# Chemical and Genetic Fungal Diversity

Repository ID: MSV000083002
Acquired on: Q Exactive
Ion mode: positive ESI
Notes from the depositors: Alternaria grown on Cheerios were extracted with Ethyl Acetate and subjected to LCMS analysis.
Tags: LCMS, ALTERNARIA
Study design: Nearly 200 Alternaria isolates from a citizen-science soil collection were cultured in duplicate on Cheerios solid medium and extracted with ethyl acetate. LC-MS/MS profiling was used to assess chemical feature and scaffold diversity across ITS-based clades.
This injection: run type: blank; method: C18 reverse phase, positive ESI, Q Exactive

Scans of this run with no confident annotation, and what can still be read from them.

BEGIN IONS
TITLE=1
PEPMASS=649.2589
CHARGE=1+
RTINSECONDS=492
649.2594 100 precursor
608.2531 2
501.2445 5 C26H38NaO8+
483.2324 1
427.2077 1 C23H32NaO6+
427.1012 3 C22H19O9+
411.0671 10 C19H16NaO9+
393.0571 3 C19H14NaO8+
279.0860 3 C14H15O6+
263.0519 20 C11H12NaO6+
245.0412 8 C11H10NaO5+
223.0596 3 C11H11O5+
205.0491 5 C11H9O4+
184.0730 1
149.0230 13 C8H5O3+
115.0363 2 C3H8NaO3+
95.0854 1 C7H11+
57.0337 3 C3H5O+
END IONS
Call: Ion C34H42NaO11+, likely [M+Na]+ of C34H42O11; structure open.

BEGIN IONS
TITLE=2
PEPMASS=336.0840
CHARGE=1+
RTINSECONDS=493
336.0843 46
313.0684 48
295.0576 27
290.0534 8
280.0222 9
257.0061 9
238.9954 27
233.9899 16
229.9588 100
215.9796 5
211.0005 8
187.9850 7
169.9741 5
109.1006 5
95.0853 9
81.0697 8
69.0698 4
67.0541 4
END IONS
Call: Small ions: 95.0853 C7H11+, 81.0697 C6H9+.

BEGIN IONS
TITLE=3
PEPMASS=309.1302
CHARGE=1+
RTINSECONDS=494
309.1299 100 precursor
291.2672 5
273.2564 2
135.1167 2 C10H15+
133.1009 2 C10H13+
123.1165 3 C9H15+
121.1012 2 C9H13+
109.1009 4 C8H13+
107.0854 2 C8H11+
97.1009 5 C7H13+
95.0853 6 C7H11+
93.0697 2 C7H9+
83.0853 4 C6H11+
81.0697 6 C6H9+
69.0698 5 C5H9+
67.0542 3 C5H7+
57.0700 2 C4H9+
55.0545 2 C4H7+
END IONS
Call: Ion formula probably C14H22NaO6+.

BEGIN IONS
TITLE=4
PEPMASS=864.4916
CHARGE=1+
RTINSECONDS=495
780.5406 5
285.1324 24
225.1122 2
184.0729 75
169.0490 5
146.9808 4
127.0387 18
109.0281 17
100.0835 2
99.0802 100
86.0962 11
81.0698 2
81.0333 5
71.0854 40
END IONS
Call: Small ions: 127.0387 C6H7O3+, 109.0281 C6H5O2+, 99.0802 C6H11O+, 86.0962 C5H12N+, 71.0854 C5H11+.

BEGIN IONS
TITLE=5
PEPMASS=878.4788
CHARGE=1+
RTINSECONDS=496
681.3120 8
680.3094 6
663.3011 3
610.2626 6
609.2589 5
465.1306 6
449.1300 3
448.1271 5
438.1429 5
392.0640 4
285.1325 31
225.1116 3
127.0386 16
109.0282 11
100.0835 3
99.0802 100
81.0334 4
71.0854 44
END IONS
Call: Small ions: 127.0386 C6H7O3+, 109.0282 C6H5O2+, 99.0802 C6H11O+, 71.0854 C5H11+.

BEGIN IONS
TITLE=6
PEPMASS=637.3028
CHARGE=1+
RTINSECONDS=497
637.3021 40 precursor
582.2443 17
581.2410 100 C29H43O8P2+ loss of C4H8
526.1821 8
525.1788 56 C25H35O8P2+
469.1160 18 C21H27O8P2+
465.1297 3
413.0530 4
394.0883 3
393.0851 36 C15H23O8P2+
338.0262 5
337.0226 66 C11H15O8P2+
239.0461 11 C11H12O4P+
227.0464 3
147.1164 20 C11H15+
91.0540 3
83.0489 16 C5H7O+
57.0700 26 C4H9+
END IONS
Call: Ion formula probably C33H51O8P2+.
Chance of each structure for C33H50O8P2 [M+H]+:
- 47% CC(C)(C)c1ccc(OP2(=O)OCC3(CO2)COP(=O)(Oc2ccc(C(C)(C)C)cc2C(C)(C)C)OC3)c(C(C)(C)C)c1
- 53% other

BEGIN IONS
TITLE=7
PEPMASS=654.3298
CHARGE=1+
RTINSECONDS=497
638.3059 20
637.3030 86 C33H51O8P2+ loss of NH3
582.2442 16
581.2409 100 C29H43O8P2+ loss of C4H11N
526.1829 8
525.1788 47 C25H35O8P2+
469.1163 13 C21H27O8P2+
394.0876 2
393.0854 25 C15H23O8P2+
338.0248 2
337.0228 41 C11H15O8P2+
239.0463 6 C11H12O4P+
147.1165 10 C11H15+
83.0489 7 C5H7O+
57.0696 16 C4H9+
END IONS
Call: Tentatively CC(C)(C)c1ccc(OP2(=O)OCC3(CO2)COP(=O)(Oc2ccc(C(C)(C)C)cc2C(C)(C)C)OC3)c(C(C)(C)C)c1 (C33H50O8P2, [M+NH4]+).
Chance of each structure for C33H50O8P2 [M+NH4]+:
- 65% CC(C)(C)c1ccc(OP2(=O)OCC3(CO2)COP(=O)(Oc2ccc(C(C)(C)C)cc2C(C)(C)C)OC3)c(C(C)(C)C)c1
- 35% other

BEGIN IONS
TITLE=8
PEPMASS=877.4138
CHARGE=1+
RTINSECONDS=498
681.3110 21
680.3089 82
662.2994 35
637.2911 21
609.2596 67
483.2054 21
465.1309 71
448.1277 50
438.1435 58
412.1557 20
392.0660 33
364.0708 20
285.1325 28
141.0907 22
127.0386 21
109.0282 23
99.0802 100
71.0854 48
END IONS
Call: Small ions: 141.0907 C8H13O2+, 127.0386 C6H7O3+, 109.0282 C6H5O2+, 99.0802 C6H11O+, 71.0854 C5H11+.

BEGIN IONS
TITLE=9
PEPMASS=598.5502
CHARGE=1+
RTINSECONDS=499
598.5505 100 precursor
382.3666 7 C24H48NO2+
201.1678 5
200.1642 94 C11H22NO2+
182.1535 5 C11H20NO+
123.1166 3
109.1010 5 C8H13+
98.0599 3
95.0853 11 C7H11+
93.0697 4 C7H9+
83.0853 3
81.0697 15 C6H9+
79.0542 3
72.0807 3
69.0699 4 C5H9+
67.0542 11 C5H7+
59.0493 5 C3H7O+
55.0544 3
END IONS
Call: Ion formula probably C35H72N3O4+.

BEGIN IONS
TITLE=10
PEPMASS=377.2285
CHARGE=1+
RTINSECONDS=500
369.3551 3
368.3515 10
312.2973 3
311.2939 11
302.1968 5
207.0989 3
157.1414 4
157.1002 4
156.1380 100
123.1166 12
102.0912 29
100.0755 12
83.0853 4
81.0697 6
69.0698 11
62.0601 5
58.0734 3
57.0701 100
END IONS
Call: Ion formula probably C20H34NaO5+. Another ion of the same compound would help confirm this. Some main peaks are unassigned, so the spectrum may be mixed.

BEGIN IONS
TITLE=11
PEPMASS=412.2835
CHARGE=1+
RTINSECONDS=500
412.2832 58 precursor
395.2762 5
394.2727 27 C26H36NO2+ loss of H2O
384.2888 9 C25H38NO2+ loss of CO
231.1736 10 C16H23O+
225.1632 10 C17H21+
224.1638 7 C13H22NO2+
217.1944 9 C16H25+
215.1102 7
214.1068 100
213.1632 14 C16H21+
201.1632 5 C15H21+
196.1327 8 C11H18NO2+
196.0962 10 C10H14NO3+
183.1202 5
182.1171 71 C10H16NO2+
170.1171 17 C9H16NO2+
143.0852 9 C11H11+
END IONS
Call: Composition C26H38NO3+; not identified further.

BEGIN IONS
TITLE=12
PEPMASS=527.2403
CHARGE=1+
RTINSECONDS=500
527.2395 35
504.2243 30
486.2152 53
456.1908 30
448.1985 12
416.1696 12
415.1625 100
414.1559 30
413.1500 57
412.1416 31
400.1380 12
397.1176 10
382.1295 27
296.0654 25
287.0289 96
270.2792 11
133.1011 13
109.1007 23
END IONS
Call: Small ions: 133.1011 C10H13+, 109.1007 C8H13+.

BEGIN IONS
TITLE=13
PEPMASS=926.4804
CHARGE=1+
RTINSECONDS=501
475.2509 7
474.2576 9
457.2364 3
419.2206 6 C27H31O4+
325.1789 10 C21H25O3+
323.1631 4
267.1374 3
192.1096 5
191.1062 80 C12H15O2+
189.0908 2
173.0957 23 C12H13O+
161.0956 9 C11H13O+
147.0801 5 C10H11O+
136.0835 5
135.0801 100 C9H11O+
133.0646 8 C9H9O+
121.0646 2
107.0489 10 C7H7O+
END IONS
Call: Tentatively CC(C)(c1ccc(OCC(O)COc2ccc(C(C)(C)c3ccc(OCC4CO4)cc3)cc2)cc1)c1ccc(OCC(O)COc2ccc(C(C)(C)c3ccc(OCC4CO4)cc3)cc2)cc1 (C57H64O10, [M+NH4]+).
Chance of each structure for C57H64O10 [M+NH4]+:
- 65% CC(C)(c1ccc(OCC(O)COc2ccc(C(C)(C)c3ccc(OCC4CO4)cc3)cc2)cc1)c1ccc(OCC(O)COc2ccc(C(C)(C)c3ccc(OCC4CO4)cc3)cc2)cc1
- 35% other

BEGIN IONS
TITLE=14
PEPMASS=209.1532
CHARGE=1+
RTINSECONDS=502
209.1531 34 precursor
191.1427 17 C13H19O+ loss of H2O
191.0698 8
173.1321 31 C13H17+ loss of 2 H2O
168.0648 16
167.0699 12
154.0495 100
151.0386 15
149.1323 11 C11H17+ loss of C2H4O2
131.0853 13 C10H11+ loss of C3H10O2
117.9593 10
114.0911 8
112.0391 16
107.0853 18 C8H11+
95.0854 33 C7H11+
93.0697 11 C7H9+
81.0697 35 C6H9+
67.0542 16 C5H7+
END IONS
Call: Composition C13H21O2+; not identified further.

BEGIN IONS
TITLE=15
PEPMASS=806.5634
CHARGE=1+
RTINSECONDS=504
806.5648 22 precursor
748.4933 5
747.4913 20 C41H73NaO8P+ loss of C3H9N
624.5023 7
623.4989 31
601.5176 10 C39H69O4+
188.0079 5 C4H8NNaO4P+
184.0730 14
146.9814 100 C2H5NaO4P+
121.1009 4
109.1010 5 C8H13+
95.0854 10 C7H11+
86.0962 45 C5H12N+
83.0854 5 C6H11+
81.0697 11 C6H9+
71.0729 4
69.0698 5 C5H9+
67.0542 8 C5H7+
END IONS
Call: Ion C44H82NNaO8P+, likely [M+Na]+ of C44H82NO8P; structure open.

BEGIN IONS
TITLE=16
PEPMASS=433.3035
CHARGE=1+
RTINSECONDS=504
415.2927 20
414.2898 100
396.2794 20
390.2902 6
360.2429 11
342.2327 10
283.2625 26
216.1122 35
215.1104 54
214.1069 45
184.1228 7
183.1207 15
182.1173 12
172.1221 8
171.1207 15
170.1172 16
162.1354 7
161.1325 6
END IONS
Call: Small ions: 170.1172 C9H16NO2+, 161.1325 C12H17+.

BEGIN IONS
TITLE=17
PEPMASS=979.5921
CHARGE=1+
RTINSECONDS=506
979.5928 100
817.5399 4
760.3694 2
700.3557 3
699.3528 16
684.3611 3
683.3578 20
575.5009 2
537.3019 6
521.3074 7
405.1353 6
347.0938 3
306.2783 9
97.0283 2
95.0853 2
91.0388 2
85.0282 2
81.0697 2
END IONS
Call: Precursor loses C6H10O5 to 817.5399. Small ions: 97.0283 C5H5O2+, 95.0853 C7H11+, 91.0388 C3H7O3+, 85.0282 C4H5O2+, 81.0697 C6H9+.

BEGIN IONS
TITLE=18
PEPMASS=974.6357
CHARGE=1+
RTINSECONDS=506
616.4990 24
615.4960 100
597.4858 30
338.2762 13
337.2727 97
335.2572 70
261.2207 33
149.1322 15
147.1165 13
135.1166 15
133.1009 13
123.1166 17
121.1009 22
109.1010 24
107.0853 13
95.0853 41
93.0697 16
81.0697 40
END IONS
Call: Small ions: 149.1322 C11H17+, 147.1165 C11H15+, 135.1166 C10H15+, 133.1009 C10H13+, 123.1166 C9H15+, 121.1009 C9H13+, 109.1010 C8H13+, 107.0853 C8H11+, 95.0853 C7H11+, 93.0697 C7H9+, 81.0697 C6H9+.

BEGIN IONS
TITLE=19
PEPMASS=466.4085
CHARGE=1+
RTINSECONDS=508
450.3860 5
449.3823 28 C25H53O6+ loss of NH3
299.2943 4
239.1482 27 C10H23O6+
195.1222 4 C8H19O5+
177.1119 11
151.0960 5 C6H15O4+
133.1005 7 C10H13+
133.0857 56
130.0861 6
109.1008 5 C8H13+
97.1009 5 C7H13+
89.0595 100
85.1010 20 C6H13+
83.0854 4
73.0646 5 C4H9O+
71.0854 26 C5H11+
57.0701 25 C4H9+
END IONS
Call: [M+NH4]+ of C25H52O6; a weak lead is CCCCCCCCCCCCCCCOCCOCCOCCOCCOCCO or something close to it. Class: Organooxygen compounds.
Chance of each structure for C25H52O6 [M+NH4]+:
- 56% CCCCCCCCCCCCCCCOCCOCCOCCOCCOCCO
- 44% other

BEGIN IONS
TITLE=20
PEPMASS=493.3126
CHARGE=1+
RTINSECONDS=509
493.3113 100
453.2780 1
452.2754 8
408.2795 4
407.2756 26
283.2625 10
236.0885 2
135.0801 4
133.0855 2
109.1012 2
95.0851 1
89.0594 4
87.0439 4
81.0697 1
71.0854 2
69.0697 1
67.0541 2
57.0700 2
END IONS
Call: Small ions: 135.0801 C9H11O+, 133.0855 C6H13O3+, 109.1012 C8H13+, 89.0594 C4H9O2+, 87.0439 C4H7O2+, 71.0854 C5H11+, 69.0697 C5H9+, 67.0541 C5H7+, 57.0700 C4H9+. Often a marker: 89.0594 (polyethylene glycol unit); isomers are possible.

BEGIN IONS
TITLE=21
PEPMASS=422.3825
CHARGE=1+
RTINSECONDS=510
406.3593 8
405.3564 36 C23H49O5+ loss of NH3
382.1566 4
237.1117 16
209.1164 14
195.1223 47 C8H19O5+
177.1120 10
165.0911 3
151.0961 8 C6H15O4+
133.0857 46
130.0859 7
107.0700 8 C4H11O3+
89.0595 100
85.1010 18 C6H13+
83.0853 4 C6H11+
71.0854 28 C5H11+
69.0699 4 C5H9+
57.0700 22 C4H9+
END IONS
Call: [M+NH4]+ of C23H48O5; a weak lead is 2-[2-[2-(2-pentadecoxyethoxy)ethoxy]ethoxy]ethanol, CCCCCCCCCCCCCCCOCCOCCOCCOCCO or something close to it.
Chance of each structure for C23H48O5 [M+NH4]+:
- 70% 2-[2-[2-(2-pentadecoxyethoxy)ethoxy]ethoxy]ethanol, CCCCCCCCCCCCCCCOCCOCCOCCOCCO
- 30% other

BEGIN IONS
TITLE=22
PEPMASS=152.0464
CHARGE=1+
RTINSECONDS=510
138.9797 5
133.9743 5
117.9592 2
115.9637 9
112.0175 30
111.0199 100 C4H8KO+ loss of C2H3N
110.0598 6
100.0139 7
98.0070 4
97.0093 15
89.0017 12
88.0040 38
78.9985 5
END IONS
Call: Ion formula probably C6H11KNO+. Another ion of the same compound would help confirm this.

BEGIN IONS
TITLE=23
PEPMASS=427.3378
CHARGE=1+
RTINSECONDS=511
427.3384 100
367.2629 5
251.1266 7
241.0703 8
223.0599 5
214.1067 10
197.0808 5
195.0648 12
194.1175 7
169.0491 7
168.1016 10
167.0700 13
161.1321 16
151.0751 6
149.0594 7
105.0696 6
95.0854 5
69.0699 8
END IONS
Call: Composition C23H48NaO5+; not identified further. Another ion of the same compound would help confirm this.

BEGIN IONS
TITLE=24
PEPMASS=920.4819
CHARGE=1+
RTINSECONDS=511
285.1325 11 C14H21O6+
225.1112 2
211.0595 23 C10H11O5+
169.0491 4
127.0386 26 C6H7O3+
109.0282 17 C6H5O2+
100.0836 2
99.0802 61 C6H11O+
86.0315 2
85.0282 100 C4H5O2+
81.0333 4
71.0854 29 C5H11+
END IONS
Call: Ion C44H74NO19+, likely [M+NH4]+ of C44H70O19; structure open.

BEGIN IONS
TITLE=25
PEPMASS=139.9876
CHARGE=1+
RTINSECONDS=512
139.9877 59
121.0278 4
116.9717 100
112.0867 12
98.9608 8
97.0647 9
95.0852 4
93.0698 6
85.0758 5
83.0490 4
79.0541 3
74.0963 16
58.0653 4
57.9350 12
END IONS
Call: Not annotated.
